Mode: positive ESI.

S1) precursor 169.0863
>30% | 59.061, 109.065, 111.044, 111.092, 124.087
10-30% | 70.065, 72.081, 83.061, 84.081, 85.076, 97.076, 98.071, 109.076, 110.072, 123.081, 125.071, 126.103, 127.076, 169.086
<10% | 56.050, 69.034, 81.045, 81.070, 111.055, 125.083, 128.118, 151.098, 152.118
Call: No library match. Formula: undetermined. Losses from the precursor: C2H2O to 127.076, CH2O2 to 123.081, C2H4O2 to 109.065. Low-mass fragments fit 127.076 C7H11O2+, 125.071 C6H9N2O+, 124.087 C6H10N3+, 123.081 C8H11O+, 111.092 C6H11N2+, 111.055 C5H7N2O+, 111.044 C6H7O2+, 110.072 C5H8N3+, 109.076 C6H9N2+, 109.065 C7H9O+, 98.071 C4H8N3+, 97.076 C5H9N2+, 81.070 C6H9+, 69.034 C4H5O+, 59.061 C2H7N2+. Commonly read as 110.072 (histidine immonium), though other structures fit. Observed at 426 s.

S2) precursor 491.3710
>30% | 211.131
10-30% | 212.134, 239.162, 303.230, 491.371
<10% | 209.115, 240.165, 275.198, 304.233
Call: Likely formula C28H52O5 ([M+Na]+, ion C28H52NaO5+). Another ion of the same compound would help confirm this. Confidence 0.83. Observed at 422 s.
Peaks:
m/z 211.131 C10H20NaO3+
m/z 239.162 C12H24NaO3+
m/z 303.230 C18H32NaO2+
m/z 491.371 C28H52NaO5+ precursor

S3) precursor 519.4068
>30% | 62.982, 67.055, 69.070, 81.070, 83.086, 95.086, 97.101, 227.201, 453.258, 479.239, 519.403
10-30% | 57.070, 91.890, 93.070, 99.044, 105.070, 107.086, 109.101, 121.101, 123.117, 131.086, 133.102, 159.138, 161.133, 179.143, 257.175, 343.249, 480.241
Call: Best ion formula, uncertain: C32H55O5+. A better scan would help confirm this. Confidence 0.64. Observed at 417 s.
Peaks:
m/z 57.070 C4H9+
m/z 67.055 C5H7+
m/z 69.070 C5H9+
m/z 81.070 C6H9+
m/z 83.086 C6H11+
m/z 93.070 C7H9+
m/z 95.086 C7H11+
m/z 97.101 C7H13+
m/z 99.044 C5H7O2+
m/z 105.070 C8H9+
m/z 107.086 C8H11+
m/z 109.101 C8H13+
m/z 121.101 C9H13+
m/z 123.117 C9H15+
m/z 131.086 C10H11+
m/z 133.102 C10H13+
m/z 159.138 C9H19O2+
m/z 161.133 C12H17+
m/z 179.143 C12H19O+
m/z 227.201 C14H27O2+
m/z 257.175 C14H25O4+
m/z 343.249 C19H35O5+
m/z 519.403 C32H55O5+ precursor

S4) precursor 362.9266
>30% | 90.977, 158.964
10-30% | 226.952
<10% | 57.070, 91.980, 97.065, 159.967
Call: Likely salt cluster ion: C5H5O10Na6+. Confidence 0.94. Observed at 434 s.

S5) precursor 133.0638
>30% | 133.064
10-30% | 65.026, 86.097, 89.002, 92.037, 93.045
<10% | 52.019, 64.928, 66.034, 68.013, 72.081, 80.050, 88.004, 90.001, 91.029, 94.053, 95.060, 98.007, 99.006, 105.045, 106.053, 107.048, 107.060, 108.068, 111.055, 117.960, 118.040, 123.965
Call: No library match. Formula: undetermined. Losses from the precursor: HCN to 106.053. Low-mass fragments fit 118.040 C6H4N3+, 105.045 C6H5N2+, 93.045 C5H5N2+, 91.029 C5H3N2+, 86.097 C5H12N+, 72.081 C4H10N+, 66.034 C4H4N+. Commonly read as 86.097 (leucine or isoleucine immonium), though other structures fit. Observed at 436 s.

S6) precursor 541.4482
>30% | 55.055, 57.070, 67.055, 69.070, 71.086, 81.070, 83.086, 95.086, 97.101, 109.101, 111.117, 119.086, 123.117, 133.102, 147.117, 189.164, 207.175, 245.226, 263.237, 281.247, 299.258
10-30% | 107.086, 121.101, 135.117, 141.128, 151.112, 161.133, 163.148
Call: Best ion formula, uncertain: C32H61O6+. Another ion of the same compound would help confirm this. Confidence 0.61. Observed at 417 s.
Peaks:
m/z 55.055 C4H7+
m/z 57.070 C4H9+
m/z 67.055 C5H7+
m/z 69.070 C5H9+
m/z 71.086 C5H11+
m/z 81.070 C6H9+
m/z 83.086 C6H11+
m/z 95.086 C7H11+
m/z 97.101 C7H13+
m/z 107.086 C8H11+
m/z 109.101 C8H13+
m/z 111.117 C8H15+
m/z 119.086 C9H11+
m/z 121.101 C9H13+
m/z 123.117 C9H15+
m/z 133.102 C10H13+
m/z 135.117 C10H15+
m/z 141.128 C9H17O+
m/z 147.117 C11H15+
m/z 151.112 C10H15O+
m/z 161.133 C12H17+
m/z 163.148 C12H19+
m/z 189.164 C14H21+
m/z 207.175 C14H23O+
m/z 245.226 C18H29+
m/z 263.237 C18H31O+
m/z 281.247 C18H33O2+
m/z 299.258 C18H35O3+

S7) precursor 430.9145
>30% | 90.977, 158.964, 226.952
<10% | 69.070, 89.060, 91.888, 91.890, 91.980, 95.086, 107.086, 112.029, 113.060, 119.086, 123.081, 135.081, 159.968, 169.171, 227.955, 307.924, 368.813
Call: Likely salt cluster ion: C6H6O12Na7+. Confidence 0.84. Observed at 422 s.

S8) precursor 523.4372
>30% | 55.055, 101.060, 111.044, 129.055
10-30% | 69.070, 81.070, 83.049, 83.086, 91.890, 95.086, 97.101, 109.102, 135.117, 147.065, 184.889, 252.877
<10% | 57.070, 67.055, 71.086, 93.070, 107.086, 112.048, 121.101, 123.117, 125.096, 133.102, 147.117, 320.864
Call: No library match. Candidate ion formulas, none certain: C32H59O5+ (87% of fragment height). Low-mass fragments fit 147.117 C11H15+, 147.065 C6H11O4+, 135.117 C10H15+, 133.102 C10H13+, 129.055 C6H9O3+, 125.096 C8H13O+, 123.117 C9H15+, 121.101 C9H13+, 111.044 C6H7O2+, 109.102 C8H13+, 107.086 C8H11+, 101.060 C5H9O2+, 97.101 C7H13+, 95.086 C7H11+, 93.070 C7H9+, 83.086 C6H11+, 83.049 C5H7O+, 81.070 C6H9+, 71.086 C5H11+, 69.070 C5H9+, 67.055 C5H7+, 57.070 C4H9+, 55.055 C4H7+. Observed at 426 s.

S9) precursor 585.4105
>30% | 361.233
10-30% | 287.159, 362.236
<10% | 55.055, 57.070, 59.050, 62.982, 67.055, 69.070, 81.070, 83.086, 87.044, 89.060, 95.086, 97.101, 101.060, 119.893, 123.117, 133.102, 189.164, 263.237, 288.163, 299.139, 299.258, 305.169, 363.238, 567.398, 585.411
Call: Best ion formula, uncertain: C31H57N2O8+. A better scan would help confirm this. Observed at 424 s.

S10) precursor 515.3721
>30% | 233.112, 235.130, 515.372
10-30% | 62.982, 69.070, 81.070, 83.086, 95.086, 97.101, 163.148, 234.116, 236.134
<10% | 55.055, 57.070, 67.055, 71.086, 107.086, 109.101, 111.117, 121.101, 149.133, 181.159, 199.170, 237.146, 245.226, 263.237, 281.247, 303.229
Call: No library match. Formula: undetermined. Low-mass fragments fit 163.148 C12H19+, 121.101 C9H13+, 109.101 C8H13+, 107.086 C8H11+, 97.101 C7H13+, 95.086 C7H11+, 83.086 C6H11+, 81.070 C6H9+, 71.086 C5H11+, 69.070 C5H9+, 57.070 C4H9+, 55.055 C4H7+. Observed at 418 s.

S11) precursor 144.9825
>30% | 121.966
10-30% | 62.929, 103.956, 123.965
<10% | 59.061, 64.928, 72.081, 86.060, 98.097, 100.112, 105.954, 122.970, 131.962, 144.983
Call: Reads as inorganic or metal-containing ion. Confidence 0.80. Observed at 435 s.

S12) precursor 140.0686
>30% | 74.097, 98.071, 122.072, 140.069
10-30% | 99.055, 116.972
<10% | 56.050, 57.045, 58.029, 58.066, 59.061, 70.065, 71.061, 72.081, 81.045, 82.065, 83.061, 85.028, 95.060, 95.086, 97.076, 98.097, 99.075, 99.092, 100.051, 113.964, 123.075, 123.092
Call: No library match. Formula: undetermined. Low-mass fragments fit 99.055 C4H7N2O+, 98.071 C4H8N3+, 95.060 C5H7N2+, 81.045 C4H5N2+, 70.065 C4H8N+, 59.061 C2H7N2+, 58.066 C3H8N+, 58.029 C2H4NO+, 56.050 C3H6N+. Observed at 421 s.

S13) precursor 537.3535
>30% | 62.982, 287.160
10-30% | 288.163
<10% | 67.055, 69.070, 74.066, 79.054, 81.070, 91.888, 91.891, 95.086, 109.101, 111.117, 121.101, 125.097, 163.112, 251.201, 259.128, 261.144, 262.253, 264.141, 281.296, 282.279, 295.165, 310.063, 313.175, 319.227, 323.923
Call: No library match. Formula: undetermined. Low-mass fragments fit 109.101 C8H13+, 95.086 C7H11+, 81.070 C6H9+. Observed at 433 s.

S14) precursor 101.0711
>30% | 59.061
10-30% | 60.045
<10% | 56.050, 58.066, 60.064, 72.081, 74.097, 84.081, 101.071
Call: Likely formula C4H8N2O ([M+H]+, ion C4H9N2O+). Confidence 0.80. Observed at 436 s.
Peaks:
m/z 56.050 C3H6N+ (CH3NO lost)
m/z 59.061 C2H7N2+ (C2H2O lost)
m/z 60.045 C2H6NO+ (C2H3N lost)
m/z 101.071 C4H9N2O+ precursor

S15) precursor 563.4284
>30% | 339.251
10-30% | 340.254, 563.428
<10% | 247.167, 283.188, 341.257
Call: Best ion formula, uncertain: C32H60NaO6+. Confidence 0.59. Observed at 423 s.
Peaks:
m/z 339.251 C18H36NaO4+
m/z 563.428 C32H60NaO6+ precursor

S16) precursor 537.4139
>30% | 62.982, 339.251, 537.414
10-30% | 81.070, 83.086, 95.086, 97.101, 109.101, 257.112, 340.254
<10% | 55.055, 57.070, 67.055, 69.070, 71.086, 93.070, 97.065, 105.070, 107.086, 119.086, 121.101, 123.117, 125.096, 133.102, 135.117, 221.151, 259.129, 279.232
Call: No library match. Formula: undetermined. Low-mass fragments fit 135.117 C10H15+, 133.102 C10H13+, 125.096 C8H13O+, 121.101 C9H13+, 119.086 C9H11+, 109.101 C8H13+, 107.086 C8H11+, 105.070 C8H9+, 97.101 C7H13+, 95.086 C7H11+, 93.070 C7H9+, 83.086 C6H11+, 81.070 C6H9+, 69.070 C5H9+, 67.055 C5H7+, 57.070 C4H9+, 55.055 C4H7+. Observed at 417 s.

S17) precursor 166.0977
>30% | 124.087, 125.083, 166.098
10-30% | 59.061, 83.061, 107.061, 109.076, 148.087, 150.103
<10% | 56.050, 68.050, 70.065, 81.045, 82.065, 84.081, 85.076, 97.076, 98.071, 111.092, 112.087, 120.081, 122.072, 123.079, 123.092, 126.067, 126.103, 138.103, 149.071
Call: Likely formula C8H11N3O ([M+H]+, ion C8H12N3O+). Confidence 0.87. Observed at 425 s.
Peaks:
m/z 59.061 C2H7N2+
m/z 70.065 C4H8N+ (C4H4N2O lost)
m/z 83.061 C4H7N2+ (C4H5NO lost)
m/z 107.061 C6H7N2+ (C2H5NO lost)
m/z 109.076 C6H9N2+ (C2H3NO lost)
m/z 111.092 C6H11N2+ (C2HNO lost)
m/z 122.072 C6H8N3+ (C2H4O lost)
m/z 124.087 C6H10N3+ (C2H2O lost)
m/z 148.087 C8H10N3+ (H2O lost)
m/z 166.098 C8H12N3O+ precursor
Chance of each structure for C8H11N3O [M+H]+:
N-(2,5-dimethylpyrimidin-4-yl)acetamide, CC(=O)Nc1nc(C)ncc1C (in silico) 9%
CC(=O)Nc1cnc(C)nc1C (in silico) 4%
CC(=O)Nc1nc(C)cnc1C (in silico) 4%
not listed 83%

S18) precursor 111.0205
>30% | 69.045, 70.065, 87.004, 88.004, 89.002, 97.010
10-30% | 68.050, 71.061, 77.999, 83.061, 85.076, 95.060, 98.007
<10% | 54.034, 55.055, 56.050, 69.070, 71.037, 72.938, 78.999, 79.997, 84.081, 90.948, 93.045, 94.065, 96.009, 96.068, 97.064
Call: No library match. Formula: undetermined. Observed at 417 s.

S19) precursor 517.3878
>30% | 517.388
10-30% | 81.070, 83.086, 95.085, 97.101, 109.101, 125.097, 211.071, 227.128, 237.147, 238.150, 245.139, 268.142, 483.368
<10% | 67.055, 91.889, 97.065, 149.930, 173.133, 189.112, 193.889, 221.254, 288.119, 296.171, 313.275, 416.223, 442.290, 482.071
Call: Ion formula C32H53O5+; adduct and structure open. A better scan would help confirm this. Confidence 0.94. Observed at 420 s.
Peaks:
m/z 67.055 C5H7+
m/z 81.070 C6H9+
m/z 83.086 C6H11+
m/z 95.085 C7H11+
m/z 97.065 C6H9O+
m/z 97.101 C7H13+
m/z 109.101 C8H13+
m/z 125.097 C8H13O+
m/z 173.133 C13H17+
m/z 189.112 C9H17O4+
m/z 227.128 C12H19O4+
m/z 245.139 C12H21O5+
m/z 313.275 C19H37O3+
m/z 517.388 C32H53O5+ precursor

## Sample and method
Sample origin: Homo sapiens
Instrument: Q Exactive
Study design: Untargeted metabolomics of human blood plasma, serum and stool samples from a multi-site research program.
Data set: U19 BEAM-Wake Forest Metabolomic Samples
